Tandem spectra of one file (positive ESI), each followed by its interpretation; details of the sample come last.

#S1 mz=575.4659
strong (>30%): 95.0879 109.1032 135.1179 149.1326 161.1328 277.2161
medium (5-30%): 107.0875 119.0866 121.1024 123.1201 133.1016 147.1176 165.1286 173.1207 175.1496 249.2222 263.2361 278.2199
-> Ion formula probably C36H63O5+. This scan alone may not settle the call. Observed at 8.3 min.
Fragment ions: 119.0866 C9H11+; 121.1024 C9H13+; 133.1016 C10H13+; 135.1179 C10H15+; 147.1176 C11H15+; 149.1326 C11H17+; 161.1328 C12H17+; 165.1286 C11H17O+; 175.1496 C13H19+; 249.2222 C17H29O+; 263.2361 C18H31O+; 277.2161 C18H29O2+

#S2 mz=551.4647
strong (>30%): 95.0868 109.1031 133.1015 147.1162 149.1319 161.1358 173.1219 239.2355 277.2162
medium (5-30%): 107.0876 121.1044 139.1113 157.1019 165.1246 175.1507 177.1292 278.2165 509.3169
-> By mass alone: 157.1019 C12H13+, 133.1015 C10H13+, 95.0868 C7H11+. Observed at 8.6 min.

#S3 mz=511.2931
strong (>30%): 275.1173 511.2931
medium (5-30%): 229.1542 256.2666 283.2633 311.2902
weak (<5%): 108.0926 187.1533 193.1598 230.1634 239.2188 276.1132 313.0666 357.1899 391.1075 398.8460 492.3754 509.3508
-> The ion is C29H45NaO4P+. This ion alone may not settle the call. Observed at 8.0 min.

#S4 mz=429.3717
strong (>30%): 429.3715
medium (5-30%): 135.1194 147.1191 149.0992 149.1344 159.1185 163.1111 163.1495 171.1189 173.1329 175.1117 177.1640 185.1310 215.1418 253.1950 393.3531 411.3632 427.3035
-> The ion is C29H49O2+. This scan alone may not settle the call. Observed at 8.6 min.

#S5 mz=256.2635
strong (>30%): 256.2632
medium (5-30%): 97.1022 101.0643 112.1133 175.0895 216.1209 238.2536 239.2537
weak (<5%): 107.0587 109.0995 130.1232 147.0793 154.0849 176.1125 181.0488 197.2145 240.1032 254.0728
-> The ion is C16H34NO+. Observed at 7.9 min.

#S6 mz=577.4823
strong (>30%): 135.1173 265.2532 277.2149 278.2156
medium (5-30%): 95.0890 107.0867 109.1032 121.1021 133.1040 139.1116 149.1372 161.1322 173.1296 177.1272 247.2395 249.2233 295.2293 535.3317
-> The ion is C36H65O5+. This scan alone may not settle the call. Observed at 8.6 min.

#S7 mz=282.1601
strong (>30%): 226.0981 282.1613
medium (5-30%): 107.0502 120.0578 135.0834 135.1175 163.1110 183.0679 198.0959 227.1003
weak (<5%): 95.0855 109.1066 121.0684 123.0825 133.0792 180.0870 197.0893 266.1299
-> [M+H]+ of C17H19N3O; best candidate, uncertain: 2-(benzotriazol-2-yl)-6-tert-butyl-4-methylphenol, Cc1cc(-n2nc3ccccc3n2)c(O)c(C(C)(C)C)c1. Class: Azoles. Observed at 7.8 min.
Structure candidates for C17H19N3O [M+H]+, most likely first: 2-(benzotriazol-2-yl)-6-tert-butyl-4-methylphenol, Cc1cc(-n2nc3ccccc3n2)c(O)c(C(C)(C)C)c1 0.52; 2-(benzotriazol-2-yl)-6-tert-butyl-3-methylphenol, Cc1ccc(C(C)(C)C)c(O)c1-n1nc2ccccc2n1 0.05; 2-(benzotriazol-2-yl)-4-tert-butyl-6-methylphenol, Cc1cc(C(C)(C)C)cc(-n2nc3ccccc3n2)c1O 0.03; 2-(benzotriazol-2-yl)-5-tert-butyl-4-methylphenol, Cc1cc(-n2nc3ccccc3n2)c(O)cc1C(C)(C)C 0.03; not listed 0.37
Fragment ions: 107.0502 C7H7O+; 120.0578 C8H8O+•; 135.1175 C10H15+; 183.0679 C12H9NO+•; 226.0981 C13H12N3O+; 266.1299 C16H16N3O+; 282.1613 precursor

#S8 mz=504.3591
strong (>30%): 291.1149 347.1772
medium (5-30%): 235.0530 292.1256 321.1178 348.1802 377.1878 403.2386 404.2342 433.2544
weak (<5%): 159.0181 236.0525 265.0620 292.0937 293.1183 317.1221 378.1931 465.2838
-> [M+NH4]+ of C30H47O3P; best candidate, uncertain: bis(2,4-ditert-butylphenyl) ethyl phosphite, CCOP(Oc1ccc(C(C)(C)C)cc1C(C)(C)C)Oc1ccc(C(C)(C)C)cc1C(C)(C)C. This scan alone may not settle the call. Observed at 8.5 min.
Structure candidates for C30H47O3P [M+NH4]+, most likely first: bis(2,4-ditert-butylphenyl) ethyl phosphite, CCOP(Oc1ccc(C(C)(C)C)cc1C(C)(C)C)Oc1ccc(C(C)(C)C)cc1C(C)(C)C 0.58; not listed 0.42
Fragment ions: 235.0530 C12H12O3P+; 291.1149 C16H20O3P+; 347.1772 C20H28O3P+; 403.2386 C24H36O3P+; 404.2342 C23H35NO3P+

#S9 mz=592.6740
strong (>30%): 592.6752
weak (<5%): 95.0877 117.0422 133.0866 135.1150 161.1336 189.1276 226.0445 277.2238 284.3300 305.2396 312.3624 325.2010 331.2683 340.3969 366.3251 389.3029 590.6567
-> Ion formula probably C41H86N+. Observed at 7.5 min.

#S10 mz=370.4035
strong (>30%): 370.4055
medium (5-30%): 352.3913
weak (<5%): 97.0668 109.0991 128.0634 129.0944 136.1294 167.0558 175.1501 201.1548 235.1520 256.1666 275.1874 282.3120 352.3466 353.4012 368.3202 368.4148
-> Ion formula probably C24H52NO+. This scan alone may not settle the call. Observed at 8.5 min.

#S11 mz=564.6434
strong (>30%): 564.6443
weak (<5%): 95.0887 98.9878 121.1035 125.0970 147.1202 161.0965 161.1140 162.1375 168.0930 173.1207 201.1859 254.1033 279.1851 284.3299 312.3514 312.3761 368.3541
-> Ion formula probably C39H82N+. Observed at 7.5 min.

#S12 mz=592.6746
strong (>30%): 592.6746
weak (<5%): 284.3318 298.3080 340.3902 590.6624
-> The ion is C41H86N+. Observed at 8.2 min.

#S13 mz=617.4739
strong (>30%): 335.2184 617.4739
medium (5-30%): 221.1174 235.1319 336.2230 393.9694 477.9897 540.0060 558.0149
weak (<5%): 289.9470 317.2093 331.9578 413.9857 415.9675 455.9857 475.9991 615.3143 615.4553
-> Ion formula probably C36H66NaO6+. Observed at 8.6 min.

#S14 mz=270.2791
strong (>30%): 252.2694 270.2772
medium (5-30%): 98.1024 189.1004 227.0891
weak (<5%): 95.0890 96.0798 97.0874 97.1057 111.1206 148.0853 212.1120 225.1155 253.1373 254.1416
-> Precursor loses H2O to 252.2694. Candidate ion formulas, none certain: C17H36NO+ 0.35. Observed at 8.2 min.

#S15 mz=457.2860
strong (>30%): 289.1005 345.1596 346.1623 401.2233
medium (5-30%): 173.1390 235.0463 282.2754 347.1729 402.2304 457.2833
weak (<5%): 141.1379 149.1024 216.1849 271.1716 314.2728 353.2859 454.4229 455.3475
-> Ion formula probably C28H42O3P+. This scan alone may not settle the call. Observed at 8.0 min.

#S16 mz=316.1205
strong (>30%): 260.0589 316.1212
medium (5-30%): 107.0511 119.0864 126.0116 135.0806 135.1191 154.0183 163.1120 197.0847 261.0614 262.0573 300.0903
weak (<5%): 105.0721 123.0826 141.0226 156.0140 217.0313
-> Likely Bumetrizole, Cc1cc(-n2nc3ccc(Cl)cc3n2)c(O)c(C(C)(C)C)c1 (C17H18ClN3O, [M+H]+). Class: Azoles. Observed at 8.2 min.
Structure candidates for C17H18ClN3O [M+H]+, most likely first: Bumetrizole, Cc1cc(-n2nc3ccc(Cl)cc3n2)c(O)c(C(C)(C)C)c1 0.89; not listed 0.11
Fragment ions: 119.0864 C9H11+; 126.0116 C6H5ClN+; 135.0806 C9H11O+; 141.0226 C6H6ClN2+; 154.0183 C8H7ClO+•; 163.1120 C11H15O+ from *c1cc(C)cc(C(C)(C)C)c1O; 197.0847 C10H14ClN2+; 260.0589 C13H11ClN3O+ from *c1cc(C)cc(-n2nc3ccc(Cl)cc3n2)c1O; 300.0903 C16H15ClN3O+; 316.1212 precursor

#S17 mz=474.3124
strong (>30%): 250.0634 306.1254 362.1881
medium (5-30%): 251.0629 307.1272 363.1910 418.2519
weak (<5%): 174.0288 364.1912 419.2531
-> Ion formula probably C28H45NO3P+. Class: Benzene and substituted derivatives. Observed at 7.8 min.
Structure candidates for C28H44NO3P [M+H]+, most likely first: CC(C)(C)c1ccc(OP(N)(=O)Oc2ccc(C(C)(C)C)cc2C(C)(C)C)c(C(C)(C)C)c1 (in silico) 0.18; not listed 0.82
Fragment ions: 250.0634 C12H13NO3P+; 306.1254 C16H21NO3P+; 362.1881 C20H29NO3P+; 418.2519 C24H37NO3P+

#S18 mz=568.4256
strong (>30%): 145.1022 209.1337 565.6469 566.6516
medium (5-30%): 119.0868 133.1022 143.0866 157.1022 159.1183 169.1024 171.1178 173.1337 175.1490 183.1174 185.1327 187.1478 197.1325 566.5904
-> By mass alone: 173.1337 C13H17+, 171.1178 C13H15+, 169.1024 C13H13+, 159.1183 C12H15+, 157.1022 C12H13+, 145.1022 C11H13+, 143.0866 C11H11+, 133.1022 C10H13+, 119.0868 C9H11+. Observed at 8.6 min.

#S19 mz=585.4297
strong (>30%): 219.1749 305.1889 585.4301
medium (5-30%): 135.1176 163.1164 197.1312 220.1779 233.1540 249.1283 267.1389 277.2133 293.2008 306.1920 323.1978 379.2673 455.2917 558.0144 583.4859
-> Ion formula probably C40H57O3+. Observed at 8.5 min.

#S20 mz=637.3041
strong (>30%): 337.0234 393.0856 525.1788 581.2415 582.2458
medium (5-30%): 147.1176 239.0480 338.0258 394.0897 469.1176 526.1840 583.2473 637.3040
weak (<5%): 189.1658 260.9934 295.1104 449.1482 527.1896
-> Ion formula probably C33H51O8P2+. Observed at 7.5 min.
Structure candidates for C33H50O8P2 [M+H]+, most likely first: CC(C)(C)c1ccc(OP2(=O)OCC3(CO2)COP(=O)(Oc2ccc(C(C)(C)C)cc2C(C)(C)C)OC3)c(C(C)(C)C)c1 0.47; not listed 0.53
Fragment ions: 147.1176 C11H15+; 239.0480 C11H12O4P+; 393.0856 C15H23O8P2+; 469.1176 C21H27O8P2+; 525.1788 C25H35O8P2+; 581.2415 C29H43O8P2+; 637.3040 precursor

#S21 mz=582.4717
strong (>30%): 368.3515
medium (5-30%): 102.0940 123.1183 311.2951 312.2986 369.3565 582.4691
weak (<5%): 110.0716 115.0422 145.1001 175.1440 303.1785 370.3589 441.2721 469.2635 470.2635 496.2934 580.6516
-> The ion is C34H64NO6+. This scan alone may not settle the call. Observed at 7.8 min.
Fragment ions: 123.1183 C9H15+; 311.2951 C20H39O2+; 368.3515 C23H46NO2+; 582.4691 precursor

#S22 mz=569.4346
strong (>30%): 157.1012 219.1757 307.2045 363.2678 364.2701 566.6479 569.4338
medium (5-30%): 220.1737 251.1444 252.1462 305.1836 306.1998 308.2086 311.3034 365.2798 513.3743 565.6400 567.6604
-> By mass alone: 157.1012 C12H13+. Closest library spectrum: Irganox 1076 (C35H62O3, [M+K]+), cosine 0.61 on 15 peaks; too weak to name it. Observed at 8.2 min.

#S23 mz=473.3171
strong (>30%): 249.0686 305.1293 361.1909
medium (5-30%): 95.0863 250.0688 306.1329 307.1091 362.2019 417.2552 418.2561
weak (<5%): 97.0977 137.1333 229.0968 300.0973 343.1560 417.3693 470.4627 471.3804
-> C29H46O3P+; most likely C29H45O3P as [M+H]+. No structure assigned. Class: Benzene and substituted derivatives. Observed at 8.4 min.
Structure candidates for C29H45O3P [M+H]+, most likely first: CC(C)(C)c1ccc(OP(C)(=O)Oc2ccc(C(C)(C)C)cc2C(C)(C)C)c(C(C)(C)C)c1 0.25; bis(2,4-ditert-butylphenyl) methyl phosphite, COP(Oc1ccc(C(C)(C)C)cc1C(C)(C)C)Oc1ccc(C(C)(C)C)cc1C(C)(C)C 0.14; Cc1cc(C(C)(C)C)c(OP(O)Oc2ccc(C(C)(C)C)cc2C(C)(C)C)c(C(C)(C)C)c1 0.11; not listed 0.50
Fragment ions: 95.0863 C7H11+; 249.0686 C13H14O3P+; 305.1293 C17H22O3P+; 362.2019 C21H31O3P+•; 417.2552 C25H38O3P+

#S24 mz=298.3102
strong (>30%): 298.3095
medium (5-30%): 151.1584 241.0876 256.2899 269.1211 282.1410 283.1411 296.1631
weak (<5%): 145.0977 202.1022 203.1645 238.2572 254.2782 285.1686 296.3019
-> The ion is C19H40NO+. Observed at 8.2 min.

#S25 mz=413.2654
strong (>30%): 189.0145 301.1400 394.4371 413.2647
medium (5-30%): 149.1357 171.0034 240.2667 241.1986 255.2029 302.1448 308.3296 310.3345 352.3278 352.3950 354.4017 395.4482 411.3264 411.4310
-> [M+Na]+ of C24H38O4; a weak lead is Diisooctyl phthalate, CC(C)CCCCCOC(=O)c1ccccc1C(=O)OCCCCCC(C)C or something close to it. Observed at 8.4 min.

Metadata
Organism listed for the study: Trachymyrmex septentrionalis
Acquired on: maXis
Material: corn flour
Method: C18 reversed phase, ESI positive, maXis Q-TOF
Extract: dichloromethane:methanol 2:1
Title: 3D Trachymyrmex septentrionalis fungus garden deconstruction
Keywords: Trachymyrmex septentrionalis, Fungus garden
Repository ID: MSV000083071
